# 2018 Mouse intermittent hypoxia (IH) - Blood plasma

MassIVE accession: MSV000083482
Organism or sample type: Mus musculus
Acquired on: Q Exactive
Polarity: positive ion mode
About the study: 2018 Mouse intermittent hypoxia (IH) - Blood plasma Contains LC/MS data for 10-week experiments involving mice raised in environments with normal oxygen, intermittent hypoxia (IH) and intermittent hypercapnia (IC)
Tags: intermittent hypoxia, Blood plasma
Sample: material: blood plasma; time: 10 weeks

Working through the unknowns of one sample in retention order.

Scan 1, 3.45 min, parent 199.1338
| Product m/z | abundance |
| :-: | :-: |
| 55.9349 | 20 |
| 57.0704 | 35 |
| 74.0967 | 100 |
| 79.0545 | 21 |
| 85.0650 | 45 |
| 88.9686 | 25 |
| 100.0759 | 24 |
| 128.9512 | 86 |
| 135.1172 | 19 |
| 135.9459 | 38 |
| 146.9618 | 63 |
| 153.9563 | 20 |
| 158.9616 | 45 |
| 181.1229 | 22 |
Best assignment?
Neutral losses: H2O to 181.1229, CH2O2 + H2O to 135.1172. Small ions: 135.1172 C10H15+, 85.0650 C5H9O+, 79.0545 C6H7+, 74.0967 C4H12N+, 57.0704 C4H9+. No formula scored well. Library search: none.

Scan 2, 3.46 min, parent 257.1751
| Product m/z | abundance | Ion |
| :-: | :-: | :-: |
| 81.0701 | 17 | C6H9+ |
| 93.0700 | 11 | C7H9+ |
| 95.0857 | 54 | C7H11+ |
| 109.1015 | 16 | C8H13+ |
| 119.0860 | 11 | C9H11+ |
| 121.1015 | 11 | C9H13+ |
| 137.0967 | 11 | C9H13O+ |
| 175.1487 | 23 | C13H19+ |
| 177.1642 | 10 | C13H21+ |
| 187.1490 | 11 |  |
| 194.1911 | 21 |  |
| 240.1961 | 100 |  |
| 241.1998 | 13 |  |
| 257.1753 | 17 | C14H25O4+ precursor |
Annotation?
Ion formula C14H25O4+; adduct and structure open. Class: Fatty Acyls. Estimated probability 1.00.

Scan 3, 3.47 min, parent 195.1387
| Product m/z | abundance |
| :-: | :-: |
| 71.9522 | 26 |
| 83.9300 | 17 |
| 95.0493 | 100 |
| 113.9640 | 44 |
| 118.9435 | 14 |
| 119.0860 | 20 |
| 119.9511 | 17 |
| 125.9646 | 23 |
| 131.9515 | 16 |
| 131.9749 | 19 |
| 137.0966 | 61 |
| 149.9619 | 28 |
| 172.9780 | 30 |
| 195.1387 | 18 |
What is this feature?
Ion formula C12H19O2+; adduct and structure open.

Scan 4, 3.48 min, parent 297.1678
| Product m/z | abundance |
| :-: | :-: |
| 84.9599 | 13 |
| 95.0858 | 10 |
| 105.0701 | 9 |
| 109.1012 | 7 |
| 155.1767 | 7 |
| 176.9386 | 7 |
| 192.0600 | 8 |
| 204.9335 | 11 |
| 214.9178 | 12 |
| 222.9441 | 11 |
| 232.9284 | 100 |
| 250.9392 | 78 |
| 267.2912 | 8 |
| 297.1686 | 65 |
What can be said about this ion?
Likely inorganic or metal-containing ion. Estimated probability 0.80.

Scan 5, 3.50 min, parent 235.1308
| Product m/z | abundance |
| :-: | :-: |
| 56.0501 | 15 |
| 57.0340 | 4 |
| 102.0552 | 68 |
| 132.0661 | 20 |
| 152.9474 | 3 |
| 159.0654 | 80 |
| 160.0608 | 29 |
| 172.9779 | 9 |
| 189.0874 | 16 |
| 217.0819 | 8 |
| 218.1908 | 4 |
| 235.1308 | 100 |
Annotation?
Ion formula C12H20NaO3+; adduct and structure open. Another ion of the same compound would help confirm this. Some main peaks are unassigned, so the spectrum may be mixed.

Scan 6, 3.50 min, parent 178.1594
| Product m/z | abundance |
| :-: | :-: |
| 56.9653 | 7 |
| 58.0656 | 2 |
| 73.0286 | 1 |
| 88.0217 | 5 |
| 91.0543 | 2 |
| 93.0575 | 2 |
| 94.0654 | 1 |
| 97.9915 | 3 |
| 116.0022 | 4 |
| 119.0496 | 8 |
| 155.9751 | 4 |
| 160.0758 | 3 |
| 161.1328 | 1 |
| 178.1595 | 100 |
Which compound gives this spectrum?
Ion formula probably C12H20N+.

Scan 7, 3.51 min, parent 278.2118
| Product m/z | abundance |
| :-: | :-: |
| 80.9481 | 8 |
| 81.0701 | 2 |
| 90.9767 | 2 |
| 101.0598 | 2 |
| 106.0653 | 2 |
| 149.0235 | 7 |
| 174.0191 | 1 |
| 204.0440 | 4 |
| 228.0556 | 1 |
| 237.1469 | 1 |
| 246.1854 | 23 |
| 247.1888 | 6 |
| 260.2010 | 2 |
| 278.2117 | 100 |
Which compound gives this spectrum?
Neutral losses: CH4O to 246.1854. Small ions: 106.0653 C7H8N+, 101.0598 C5H9O2+, 81.0701 C6H9+. No formula scored well. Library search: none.

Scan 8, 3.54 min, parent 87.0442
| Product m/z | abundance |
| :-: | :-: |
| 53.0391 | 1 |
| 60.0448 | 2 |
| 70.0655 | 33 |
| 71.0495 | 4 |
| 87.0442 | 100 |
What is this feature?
Small ions: 71.0495 C4H7O+. No formula scored well. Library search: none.

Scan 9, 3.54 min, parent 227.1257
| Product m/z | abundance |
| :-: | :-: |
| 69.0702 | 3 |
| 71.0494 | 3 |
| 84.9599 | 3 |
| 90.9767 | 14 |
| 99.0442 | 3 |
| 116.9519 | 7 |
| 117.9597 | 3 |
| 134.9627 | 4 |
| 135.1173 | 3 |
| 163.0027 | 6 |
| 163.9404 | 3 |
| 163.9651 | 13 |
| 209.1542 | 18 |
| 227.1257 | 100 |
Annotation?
Ion formula probably C10H20NaO4+.

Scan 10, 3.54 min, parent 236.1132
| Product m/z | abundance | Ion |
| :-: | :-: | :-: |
| 57.0340 | 11 | C3H5O+ |
| 81.0701 | 4 | C6H9+ |
| 95.0858 | 4 | C7H11+ |
| 97.0649 | 5 | C6H9O+ |
| 125.9647 | 7 |  |
| 149.9617 | 5 |  |
| 154.9672 | 5 |  |
| 159.0654 | 100 | C7H11O4+ |
| 160.0689 | 5 |  |
| 172.9778 | 52 |  |
| 190.9884 | 6 |  |
| 194.0817 | 5 |  |
| 219.1389 | 4 |  |
Which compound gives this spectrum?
[M+NH4]+ of C9H14O6, probably triacetin, CC(=O)OCC(COC(C)=O)OC(C)=O. Class: Glycerolipids. Estimated probability 0.81.
Possible structures for C9H14O6 [M+NH4]+ (probability): triacetin, CC(=O)OCC(COC(C)=O)OC(C)=O (81%); 1,1-diacetyloxypropan-2-yl acetate, CC(=O)OC(C)C(OC(C)=O)OC(C)=O (4%); not listed (15%)

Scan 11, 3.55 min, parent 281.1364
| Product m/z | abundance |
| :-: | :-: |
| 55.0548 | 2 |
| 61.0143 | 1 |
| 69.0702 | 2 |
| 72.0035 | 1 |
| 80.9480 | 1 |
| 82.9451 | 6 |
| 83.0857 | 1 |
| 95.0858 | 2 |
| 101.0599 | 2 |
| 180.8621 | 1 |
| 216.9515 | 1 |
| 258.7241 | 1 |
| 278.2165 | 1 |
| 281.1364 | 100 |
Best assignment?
Ion formula probably C13H22NaO5+. Another ion of the same compound would help confirm this.

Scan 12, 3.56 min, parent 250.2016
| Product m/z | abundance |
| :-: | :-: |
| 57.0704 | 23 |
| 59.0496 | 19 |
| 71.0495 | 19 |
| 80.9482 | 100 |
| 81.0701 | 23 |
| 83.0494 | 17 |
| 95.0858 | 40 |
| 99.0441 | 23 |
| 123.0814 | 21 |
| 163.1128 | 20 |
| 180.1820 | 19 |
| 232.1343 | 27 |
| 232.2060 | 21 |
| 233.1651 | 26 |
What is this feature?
Small ions: 59.0496 C3H7O+, 57.0704 C4H9+. No formula scored well. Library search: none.

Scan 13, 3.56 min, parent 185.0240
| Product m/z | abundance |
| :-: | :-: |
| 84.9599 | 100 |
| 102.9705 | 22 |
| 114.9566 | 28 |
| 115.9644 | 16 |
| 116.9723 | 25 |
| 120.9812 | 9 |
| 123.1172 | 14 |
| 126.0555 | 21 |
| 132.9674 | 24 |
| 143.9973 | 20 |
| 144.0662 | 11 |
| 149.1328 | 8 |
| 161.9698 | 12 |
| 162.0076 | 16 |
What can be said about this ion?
Likely inorganic or metal-containing ion. Estimated probability 0.80.

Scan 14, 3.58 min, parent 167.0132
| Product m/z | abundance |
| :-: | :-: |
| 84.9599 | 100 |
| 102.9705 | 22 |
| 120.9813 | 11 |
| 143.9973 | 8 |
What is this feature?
Likely inorganic or metal-containing ion. Estimated probability 0.80.

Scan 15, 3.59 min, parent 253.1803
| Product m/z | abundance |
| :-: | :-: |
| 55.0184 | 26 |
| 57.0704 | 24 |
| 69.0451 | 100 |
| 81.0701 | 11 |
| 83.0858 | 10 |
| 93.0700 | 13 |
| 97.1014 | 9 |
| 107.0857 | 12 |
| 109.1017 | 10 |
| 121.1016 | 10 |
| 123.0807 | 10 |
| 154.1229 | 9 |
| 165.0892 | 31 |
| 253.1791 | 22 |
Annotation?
Ion formula probably C15H25O3+.
